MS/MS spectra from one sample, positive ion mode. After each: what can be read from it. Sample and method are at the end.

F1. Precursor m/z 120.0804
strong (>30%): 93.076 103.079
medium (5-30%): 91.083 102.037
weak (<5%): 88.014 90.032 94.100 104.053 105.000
Ion formula probably C8H10N+. This scan alone may not settle the call. Some main peaks are unassigned, so the spectrum may be mixed. Retention 503 s.

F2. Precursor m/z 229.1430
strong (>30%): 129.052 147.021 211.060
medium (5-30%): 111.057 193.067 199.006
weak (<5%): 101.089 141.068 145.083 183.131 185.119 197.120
Ion formula probably C12H21O4+. This scan alone may not settle the call. Some main peaks are unassigned, so the spectrum may be mixed. Retention 500 s.

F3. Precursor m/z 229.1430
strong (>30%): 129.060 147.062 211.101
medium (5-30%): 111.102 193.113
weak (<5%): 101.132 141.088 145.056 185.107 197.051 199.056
Composition C12H21O4+; not identified further. This scan alone may not settle the call. Some main peaks are unassigned, so the spectrum may be mixed. Retention 499 s.

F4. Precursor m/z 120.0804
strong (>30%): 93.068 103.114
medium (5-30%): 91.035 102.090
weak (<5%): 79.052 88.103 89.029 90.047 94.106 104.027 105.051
Ion formula probably C8H10N+. This scan alone may not settle the call. Some main peaks are unassigned, so the spectrum may be mixed. Retention 501 s.

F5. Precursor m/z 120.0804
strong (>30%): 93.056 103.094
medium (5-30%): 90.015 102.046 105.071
Ion formula probably C8H10N+. This scan alone may not settle the call. Some main peaks are unassigned, so the spectrum may be mixed. Retention 502 s.

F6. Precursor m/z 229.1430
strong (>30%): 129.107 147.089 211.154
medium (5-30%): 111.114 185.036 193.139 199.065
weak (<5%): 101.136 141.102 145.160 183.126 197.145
Ion formula probably C12H21O4+. This scan alone may not settle the call. Some main peaks are unassigned, so the spectrum may be mixed. Retention 501 s.

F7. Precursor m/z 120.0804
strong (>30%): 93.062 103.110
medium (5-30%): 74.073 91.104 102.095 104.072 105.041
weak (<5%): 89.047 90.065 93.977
Ion formula probably C8H10N+. This scan alone may not settle the call. Some main peaks are unassigned, so the spectrum may be mixed. Retention 500 s.

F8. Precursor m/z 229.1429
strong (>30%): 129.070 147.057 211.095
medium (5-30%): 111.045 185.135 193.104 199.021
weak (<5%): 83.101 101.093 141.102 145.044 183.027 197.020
Composition C12H21O4+; not identified further. This scan alone may not settle the call. Some main peaks are unassigned, so the spectrum may be mixed. Retention 502 s.

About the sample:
Source: Homo sapiens
Mass spectrometer: LTQ Orbitrap Velos (Thermo Scientific)
Preparation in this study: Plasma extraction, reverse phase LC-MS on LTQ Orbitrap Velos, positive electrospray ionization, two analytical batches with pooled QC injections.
Material: maternal plasma
Title: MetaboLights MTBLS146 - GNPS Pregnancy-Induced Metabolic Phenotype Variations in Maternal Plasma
Tags: Homo sapiens
